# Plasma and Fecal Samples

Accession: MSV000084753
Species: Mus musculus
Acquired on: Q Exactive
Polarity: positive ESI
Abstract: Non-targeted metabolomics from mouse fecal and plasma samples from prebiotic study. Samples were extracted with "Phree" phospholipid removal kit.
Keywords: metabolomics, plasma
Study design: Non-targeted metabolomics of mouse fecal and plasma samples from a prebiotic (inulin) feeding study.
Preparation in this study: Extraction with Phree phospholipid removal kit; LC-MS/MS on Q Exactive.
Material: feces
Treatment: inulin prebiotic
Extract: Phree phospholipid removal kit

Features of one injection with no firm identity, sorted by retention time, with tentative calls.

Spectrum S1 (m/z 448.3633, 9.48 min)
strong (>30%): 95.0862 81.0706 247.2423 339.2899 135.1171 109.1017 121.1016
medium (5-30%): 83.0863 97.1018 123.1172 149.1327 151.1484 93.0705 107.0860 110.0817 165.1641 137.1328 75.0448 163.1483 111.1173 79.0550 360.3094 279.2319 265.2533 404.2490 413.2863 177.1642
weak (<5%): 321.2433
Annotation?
Tentatively Diglyceryl monooleate, CCCCCCCCC=CCCCCCCCC(=O)OCC(O)COCC(O)CO or a related isomer (C24H46O6, [M+NH4]+). Estimated probability 0.51.
Assigned peaks: m/z 339.2899 C21H39O3+ | m/z 177.1642 C13H21+ | m/z 165.1641 C12H21+ | m/z 163.1483 C12H19+ | m/z 151.1484 C11H19+ | m/z 149.1327 C11H17+ | m/z 137.1328 C10H17+ | m/z 135.1171 C10H15+ | m/z 123.1172 C9H15+ | m/z 121.1016 C9H13+ | m/z 111.1173 C8H15+ | m/z 109.1017 C8H13+ | m/z 107.0860 C8H11+ | m/z 97.1018 C7H13+ | m/z 95.0862 C7H11+ | m/z 93.0705 C7H9+ | m/z 83.0863 C6H11+ | m/z 81.0706 C6H9+ | m/z 79.0550 C6H7+ | m/z 75.0448 C3H7O2+
Chance of each structure for C24H46O6 [M+NH4]+: Diglyceryl monooleate, CCCCCCCCC=CCCCCCCCC(=O)OCC(O)COCC(O)CO (27%) | [2-(2,3-dihydroxypropoxy)-3-hydroxypropyl] octadec-9-enoate, CCCCCCCCC=CCCCCCCCC(=O)OCC(CO)OCC(O)CO (9%) | CCCCCCCCC=CCCCCCCCC(=O)OC(CO)COCC(O)CO (6%) | other (58%)

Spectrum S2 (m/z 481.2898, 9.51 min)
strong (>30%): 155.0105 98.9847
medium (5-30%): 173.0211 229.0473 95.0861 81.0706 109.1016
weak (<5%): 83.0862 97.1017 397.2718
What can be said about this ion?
Tentatively the lipid LPG O-17:2 (C23H45O8P, [M+H]+). Estimated probability 0.57.
Assigned peaks: m/z 229.0473 C6H14O7P+ | m/z 173.0211 C3H10O6P+ | m/z 155.0105 C3H8O5P+ | m/z 109.1016 C8H13+ | m/z 98.9847 H4O4P+ | m/z 97.1017 C7H13+ | m/z 95.0861 C7H11+ | m/z 83.0862 C6H11+ | m/z 81.0706 C6H9+

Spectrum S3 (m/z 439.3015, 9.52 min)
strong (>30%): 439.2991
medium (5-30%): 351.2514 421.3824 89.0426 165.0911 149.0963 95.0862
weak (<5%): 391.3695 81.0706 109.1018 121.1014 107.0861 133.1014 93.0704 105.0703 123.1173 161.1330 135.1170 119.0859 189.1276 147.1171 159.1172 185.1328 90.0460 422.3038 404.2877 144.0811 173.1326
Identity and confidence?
Tentative composition C21H45NO6P+. The selected precursor is its M+1 isotope peak. Estimated probability 0.60.
